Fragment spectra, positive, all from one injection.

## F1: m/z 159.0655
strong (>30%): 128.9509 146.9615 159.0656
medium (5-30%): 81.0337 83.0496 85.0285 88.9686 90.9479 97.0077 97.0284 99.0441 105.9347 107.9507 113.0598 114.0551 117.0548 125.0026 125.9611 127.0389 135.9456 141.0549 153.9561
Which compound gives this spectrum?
C7H11O4+; most likely C7H10O4 as [M+H]+. No structure assigned. It comes off at 2.3 min.

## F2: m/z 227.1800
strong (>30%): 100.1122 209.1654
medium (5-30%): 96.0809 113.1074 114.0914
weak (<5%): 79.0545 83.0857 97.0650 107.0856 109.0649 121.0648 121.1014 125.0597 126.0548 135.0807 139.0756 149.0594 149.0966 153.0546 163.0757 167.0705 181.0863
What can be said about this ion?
No formula scored well. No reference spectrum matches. It comes off at 2.4 min.

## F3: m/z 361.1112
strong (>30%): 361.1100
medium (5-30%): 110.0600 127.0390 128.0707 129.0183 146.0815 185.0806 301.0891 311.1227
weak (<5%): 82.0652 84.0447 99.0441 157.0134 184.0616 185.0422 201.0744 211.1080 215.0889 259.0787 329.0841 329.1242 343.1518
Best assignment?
C13H22NaO10+; most likely C13H22O10 as [M+Na]+. No structure assigned. Another ion of the same compound would help confirm this. It comes off at 2.2 min.
Peak assignments: m/z 99.0441 C5H7O2+; m/z 127.0390 C6H7O3+; m/z 129.0183 C5H5O4+; m/z 157.0134 C6H5O5+; m/z 185.0422 C6H10NaO5+; m/z 185.0806 C9H13O4+; m/z 201.0744 C7H14NaO5+; m/z 215.0889 C8H16NaO5+; m/z 259.0787 C9H16NaO7+; m/z 301.0891 C11H18NaO8+ (C2H4O2 lost); m/z 329.0841 C12H18NaO9+ (CH4O lost); m/z 361.1100 precursor

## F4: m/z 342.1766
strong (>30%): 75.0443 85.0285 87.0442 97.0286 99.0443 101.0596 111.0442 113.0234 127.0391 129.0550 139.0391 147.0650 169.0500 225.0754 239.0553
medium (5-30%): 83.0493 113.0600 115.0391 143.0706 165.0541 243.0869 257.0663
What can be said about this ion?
C13H28NO9+; most likely C13H24O9 as [M+NH4]+. No structure assigned. It comes off at 2.3 min.
Peak assignments: m/z 75.0443 C3H7O2+; m/z 83.0493 C5H7O+; m/z 85.0285 C4H5O2+; m/z 87.0442 C4H7O2+; m/z 97.0286 C5H5O2+; m/z 99.0443 C5H7O2+; m/z 101.0596 C5H9O2+; m/z 111.0442 C6H7O2+; m/z 113.0234 C5H5O3+; m/z 113.0600 C6H9O2+; m/z 115.0391 C5H7O3+; m/z 127.0391 C6H7O3+; m/z 129.0550 C6H9O3+; m/z 139.0391 C7H7O3+; m/z 143.0706 C7H11O3+; m/z 147.0650 C6H11O4+; m/z 165.0541 C9H9O3+; m/z 169.0500 C8H9O4+; m/z 225.0754 C11H13O5+; m/z 243.0869 C11H15O6+ (C2H13NO3 lost)

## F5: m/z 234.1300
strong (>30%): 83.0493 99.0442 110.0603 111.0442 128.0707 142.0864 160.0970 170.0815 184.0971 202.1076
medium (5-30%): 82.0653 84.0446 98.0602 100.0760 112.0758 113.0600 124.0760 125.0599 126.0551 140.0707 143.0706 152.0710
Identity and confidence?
Low-mass fragments fit 82.0653 C5H8N+. No formula scored well. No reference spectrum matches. It comes off at 1.9 min.

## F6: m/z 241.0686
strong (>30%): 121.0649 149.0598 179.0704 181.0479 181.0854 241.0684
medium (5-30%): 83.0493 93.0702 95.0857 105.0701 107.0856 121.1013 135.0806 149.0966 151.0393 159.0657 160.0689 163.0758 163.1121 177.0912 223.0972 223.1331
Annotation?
Best ion formula, uncertain: C9H14NaO6+. It comes off at 1.9 min.
Peak assignments: m/z 83.0493 C5H7O+; m/z 93.0702 C7H9+; m/z 95.0857 C7H11+; m/z 105.0701 C8H9+; m/z 121.0649 C8H9O+; m/z 149.0598 C9H9O2+ (H5NaO4 lost); m/z 151.0393 C8H7O3+ (CH7NaO3 lost); m/z 159.0657 C7H11O4+ (C2H3NaO2 lost); m/z 181.0479 C7H10NaO4+ (C2H4O2 lost); m/z 241.0684 precursor

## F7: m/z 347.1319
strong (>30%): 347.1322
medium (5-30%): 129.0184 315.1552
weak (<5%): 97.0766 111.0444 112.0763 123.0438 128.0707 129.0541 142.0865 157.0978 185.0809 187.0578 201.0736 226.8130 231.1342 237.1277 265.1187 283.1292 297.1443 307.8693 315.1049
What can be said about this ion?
C13H24NaO9+; most likely C13H24O9 as [M+Na]+. No structure assigned. It comes off at 1.6 min.

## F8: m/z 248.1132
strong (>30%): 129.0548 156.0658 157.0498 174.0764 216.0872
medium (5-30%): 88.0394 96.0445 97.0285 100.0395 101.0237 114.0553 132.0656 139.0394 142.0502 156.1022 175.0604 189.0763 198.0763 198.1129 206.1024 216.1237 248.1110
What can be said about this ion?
C10H18NO6+; most likely C10H17NO6 as [M+H]+. No structure assigned. Likely class: Carboxylic acids and derivatives. It comes off at 1.9 min.
Peak assignments: m/z 88.0394 C3H6NO2+; m/z 96.0445 C5H6NO+; m/z 97.0285 C5H5O2+; m/z 100.0395 C4H6NO2+; m/z 101.0237 C4H5O3+; m/z 114.0553 C5H8NO2+; m/z 129.0548 C6H9O3+; m/z 132.0656 C5H10NO3+; m/z 139.0394 C7H7O3+; m/z 142.0502 C6H8NO3+; m/z 156.0658 C7H10NO3+ (C3H8O3 lost); m/z 156.1022 C8H14NO2+ (C2H4O4 lost); m/z 157.0498 C7H9O4+ (C3H9NO2 lost); m/z 174.0764 C7H12NO4+ (C3H6O2 lost); m/z 175.0604 C7H11O5+ (C3H7NO lost); m/z 189.0763 C8H13O5+ (C2H5NO lost); m/z 198.0763 C9H12NO4+ (CH6O2 lost); m/z 206.1024 C8H16NO5+ (C2H2O lost); m/z 216.0872 C9H14NO5+ (CH4O lost); m/z 248.1110 precursor

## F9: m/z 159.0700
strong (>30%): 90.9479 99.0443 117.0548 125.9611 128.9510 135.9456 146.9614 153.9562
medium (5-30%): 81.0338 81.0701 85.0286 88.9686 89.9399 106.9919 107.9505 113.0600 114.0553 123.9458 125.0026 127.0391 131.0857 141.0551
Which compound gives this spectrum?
Reads as inorganic or metal-containing ion. This scan alone may not settle the call. It comes off at 2.4 min.

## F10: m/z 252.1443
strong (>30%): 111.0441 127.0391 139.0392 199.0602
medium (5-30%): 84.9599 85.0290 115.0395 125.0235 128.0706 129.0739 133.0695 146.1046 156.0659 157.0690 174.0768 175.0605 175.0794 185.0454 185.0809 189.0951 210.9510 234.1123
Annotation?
Best ion formula, uncertain: C10H22NO6+. It comes off at 1.6 min.
Peak assignments: m/z 85.0290 C4H5O2+; m/z 111.0441 C6H7O2+; m/z 115.0395 C5H7O3+; m/z 125.0235 C6H5O3+; m/z 127.0391 C6H7O3+; m/z 139.0392 C7H7O3+; m/z 156.0659 C7H10NO3+ (C3H12O3 lost); m/z 174.0768 C7H12NO4+ (C3H10O2 lost); m/z 175.0605 C7H11O5+ (C3H11NO lost); m/z 185.0809 C9H13O4+ (CH9NO2 lost)

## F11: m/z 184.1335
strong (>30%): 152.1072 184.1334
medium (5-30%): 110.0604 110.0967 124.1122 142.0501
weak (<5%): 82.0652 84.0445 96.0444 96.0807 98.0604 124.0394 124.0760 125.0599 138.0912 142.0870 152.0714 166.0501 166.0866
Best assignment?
C10H18NO2+; most likely C10H17NO2 as [M+H]+. No structure assigned. It comes off at 2.0 min.
Peak assignments: m/z 110.0604 C6H8NO+ (C4H10O lost); m/z 110.0967 C7H12N+ (C3H6O2 lost); m/z 124.0760 C7H10NO+ (C3H8O lost); m/z 124.1122 C8H14N+ (C2H4O2 lost); m/z 152.1072 C9H14NO+ (CH4O lost); m/z 184.1334 precursor

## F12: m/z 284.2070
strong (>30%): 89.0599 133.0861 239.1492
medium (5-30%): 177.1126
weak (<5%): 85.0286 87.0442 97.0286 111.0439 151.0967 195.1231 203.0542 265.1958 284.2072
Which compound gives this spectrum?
Tentatively 3,6,9,12,15-Pentaoxaheptadecan-1-ol, CCOCCOCCOCCOCCOCCO (C12H26O6, [M+NH4]+). Likely class: Organooxygen compounds. It comes off at 2.3 min.
Peak assignments: m/z 89.0599 C4H9O2+; m/z 133.0861 C6H13O3+; m/z 151.0967 C6H15O4+; m/z 195.1231 C8H19O5+ (C4H11NO lost); m/z 239.1492 C10H23O6+ (C2H7N lost); m/z 284.2072 precursor
Structure candidates for C12H26O6 [M+NH4]+, most likely first: 3,6,9,12,15-Pentaoxaheptadecan-1-ol, CCOCCOCCOCCOCCOCCO (55%); something else (45%)

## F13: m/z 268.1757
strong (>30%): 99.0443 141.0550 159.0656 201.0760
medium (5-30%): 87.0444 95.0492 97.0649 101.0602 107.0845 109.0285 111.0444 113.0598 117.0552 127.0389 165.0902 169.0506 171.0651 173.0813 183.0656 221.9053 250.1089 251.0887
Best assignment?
C11H26NO6+; most likely C11H22O6 as [M+NH4]+. No structure assigned. This scan alone may not settle the call. It comes off at 2.0 min.
Peak assignments: m/z 87.0444 C4H7O2+; m/z 95.0492 C6H7O+; m/z 97.0649 C6H9O+; m/z 99.0443 C5H7O2+; m/z 101.0602 C5H9O2+; m/z 109.0285 C6H5O2+; m/z 111.0444 C6H7O2+; m/z 113.0598 C6H9O2+; m/z 117.0552 C5H9O3+; m/z 127.0389 C6H7O3+; m/z 141.0550 C7H9O3+; m/z 165.0902 C10H13O2+; m/z 173.0813 C8H13O4+ (C3H13NO2 lost)
Structure candidates for C11H22O6 [M+NH4]+, most likely first: COC1C(CO)OC(OC(C)C)C(OC)C1O (in silico) (7%); 2-(hydroxymethyl)-4,5-dimethoxy-6-propan-2-yloxyoxan-3-ol, COC1C(OC(C)C)OC(CO)C(O)C1OC (4%); something else (89%)

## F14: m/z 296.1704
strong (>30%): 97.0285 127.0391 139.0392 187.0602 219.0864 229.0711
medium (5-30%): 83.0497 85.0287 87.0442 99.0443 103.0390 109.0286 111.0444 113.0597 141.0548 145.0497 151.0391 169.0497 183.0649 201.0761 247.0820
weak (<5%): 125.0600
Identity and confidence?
Best ion formula, uncertain: C12H26NO7+. It comes off at 2.2 min.
Peak assignments: m/z 83.0497 C5H7O+; m/z 85.0287 C4H5O2+; m/z 87.0442 C4H7O2+; m/z 97.0285 C5H5O2+; m/z 99.0443 C5H7O2+; m/z 103.0390 C4H7O3+; m/z 109.0286 C6H5O2+; m/z 111.0444 C6H7O2+; m/z 113.0597 C6H9O2+; m/z 125.0600 C7H9O2+; m/z 127.0391 C6H7O3+; m/z 139.0392 C7H7O3+; m/z 141.0548 C7H9O3+; m/z 145.0497 C6H9O4+; m/z 151.0391 C8H7O3+; m/z 183.0649 C9H11O4+; m/z 201.0761 C9H13O5+ (C3H13NO2 lost); m/z 219.0864 C9H15O6+ (C3H11NO lost)

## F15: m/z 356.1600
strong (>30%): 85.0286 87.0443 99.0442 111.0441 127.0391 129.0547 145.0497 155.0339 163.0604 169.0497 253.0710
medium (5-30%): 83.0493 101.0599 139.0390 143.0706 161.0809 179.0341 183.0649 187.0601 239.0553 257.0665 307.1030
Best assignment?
Low-mass fragments fit 169.0497 C8H9O4+, 163.0604 C6H11O5+, 161.0809 C7H13O4+, 155.0339 C7H7O4+, 145.0497 C6H9O4+, 143.0706 C7H11O3+, 139.0390 C7H7O3+, 129.0547 C6H9O3+, 127.0391 C6H7O3+, 111.0441 C6H7O2+, 101.0599 C5H9O2+, 99.0442 C5H7O2+, 87.0443 C4H7O2+, 85.0286 C4H5O2+, 83.0493 C5H7O+. No formula scored well. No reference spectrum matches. It comes off at 2.4 min.

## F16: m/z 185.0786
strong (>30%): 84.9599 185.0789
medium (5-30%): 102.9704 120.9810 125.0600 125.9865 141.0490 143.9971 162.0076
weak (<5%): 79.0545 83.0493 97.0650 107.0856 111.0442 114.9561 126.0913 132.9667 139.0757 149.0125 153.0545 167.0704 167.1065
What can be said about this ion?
Best ion formula, uncertain: C7H14NaO4+. This spectrum alone may not be enough to confirm it. Some main peaks are unassigned, so the spectrum may be mixed. It comes off at 2.2 min.

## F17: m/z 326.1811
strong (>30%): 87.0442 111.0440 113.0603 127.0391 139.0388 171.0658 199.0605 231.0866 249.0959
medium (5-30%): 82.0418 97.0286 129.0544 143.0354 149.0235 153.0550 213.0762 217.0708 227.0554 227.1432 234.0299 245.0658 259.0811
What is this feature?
Best ion formula, uncertain: C13H28NO8+. Another ion of the same compound would help confirm this. It comes off at 1.6 min.
Peak assignments: m/z 87.0442 C4H7O2+; m/z 97.0286 C5H5O2+; m/z 111.0440 C6H7O2+; m/z 113.0603 C6H9O2+; m/z 127.0391 C6H7O3+; m/z 129.0544 C6H9O3+; m/z 139.0388 C7H7O3+; m/z 149.0235 C8H5O3+; m/z 153.0550 C8H9O3+; m/z 171.0658 C8H11O4+; m/z 213.0762 C10H13O5+; m/z 231.0866 C10H15O6+ (C3H13NO2 lost)

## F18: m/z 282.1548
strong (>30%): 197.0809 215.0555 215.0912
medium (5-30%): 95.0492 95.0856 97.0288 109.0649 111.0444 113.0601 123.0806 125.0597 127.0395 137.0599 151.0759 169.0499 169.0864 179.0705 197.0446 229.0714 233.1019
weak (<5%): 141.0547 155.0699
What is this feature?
Best ion formula, uncertain: C11H24NO7+. It comes off at 1.5 min.
Peak assignments: m/z 95.0492 C6H7O+; m/z 95.0856 C7H11+; m/z 97.0288 C5H5O2+; m/z 109.0649 C7H9O+; m/z 111.0444 C6H7O2+; m/z 113.0601 C6H9O2+; m/z 123.0806 C8H11O+; m/z 125.0597 C7H9O2+; m/z 127.0395 C6H7O3+; m/z 137.0599 C8H9O2+; m/z 141.0547 C7H9O3+; m/z 151.0759 C9H11O2+; m/z 155.0699 C8H11O3+; m/z 169.0499 C8H9O4+; m/z 169.0864 C9H13O3+; m/z 179.0705 C10H11O3+; m/z 197.0809 C10H13O4+ (CH11NO3 lost); m/z 215.0912 C10H15O5+ (CH9NO2 lost); m/z 233.1019 C10H17O6+ (CH7NO lost)

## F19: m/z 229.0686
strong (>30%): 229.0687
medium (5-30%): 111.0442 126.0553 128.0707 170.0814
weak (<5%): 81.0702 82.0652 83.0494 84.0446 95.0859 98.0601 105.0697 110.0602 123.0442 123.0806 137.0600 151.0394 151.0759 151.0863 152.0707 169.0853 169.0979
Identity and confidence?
Best ion formula, uncertain: C8H14NaO6+. This scan alone may not settle the call. It comes off at 1.7 min.

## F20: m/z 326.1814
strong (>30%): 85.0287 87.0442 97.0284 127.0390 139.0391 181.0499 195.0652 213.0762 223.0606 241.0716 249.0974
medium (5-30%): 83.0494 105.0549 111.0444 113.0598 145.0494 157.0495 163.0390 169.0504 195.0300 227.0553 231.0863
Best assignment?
Best ion formula, uncertain: C13H28NO8+. It comes off at 2.2 min.
Peak assignments: m/z 83.0494 C5H7O+; m/z 85.0287 C4H5O2+; m/z 87.0442 C4H7O2+; m/z 97.0284 C5H5O2+; m/z 105.0549 C4H9O3+; m/z 111.0444 C6H7O2+; m/z 113.0598 C6H9O2+; m/z 127.0390 C6H7O3+; m/z 139.0391 C7H7O3+; m/z 145.0494 C6H9O4+; m/z 157.0495 C7H9O4+; m/z 163.0390 C9H7O3+; m/z 169.0504 C8H9O4+; m/z 195.0652 C10H11O4+; m/z 213.0762 C10H13O5+; m/z 231.0863 C10H15O6+ (C3H13NO2 lost); m/z 249.0974 C10H17O7+ (C3H11NO lost)

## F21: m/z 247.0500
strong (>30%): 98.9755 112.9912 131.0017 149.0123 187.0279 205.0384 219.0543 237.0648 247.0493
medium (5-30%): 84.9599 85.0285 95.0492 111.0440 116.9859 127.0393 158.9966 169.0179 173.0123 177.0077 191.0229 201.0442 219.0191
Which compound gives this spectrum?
Probably not a sample metabolite as such: calcium adduct ion, CaC9H14NO3Na+. It comes off at 2.1 min.

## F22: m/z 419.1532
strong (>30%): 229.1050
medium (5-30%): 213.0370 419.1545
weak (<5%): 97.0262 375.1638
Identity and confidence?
C16H28NaO11+; most likely C16H28O11 as [M+Na]+. No structure assigned. It comes off at 2.4 min.
Peak assignments: m/z 213.0370 C7H10NaO6+; m/z 229.1050 C9H18NaO5+; m/z 419.1545 precursor

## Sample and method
Source given for the study: environmental samples
MS platform: Q Exactive
Study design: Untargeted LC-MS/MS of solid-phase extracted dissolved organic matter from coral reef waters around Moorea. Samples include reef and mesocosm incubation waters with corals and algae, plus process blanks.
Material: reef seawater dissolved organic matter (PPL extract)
Setting: coral reef, Moorea
Extract: solid-phase extraction (PPL)
Dataset: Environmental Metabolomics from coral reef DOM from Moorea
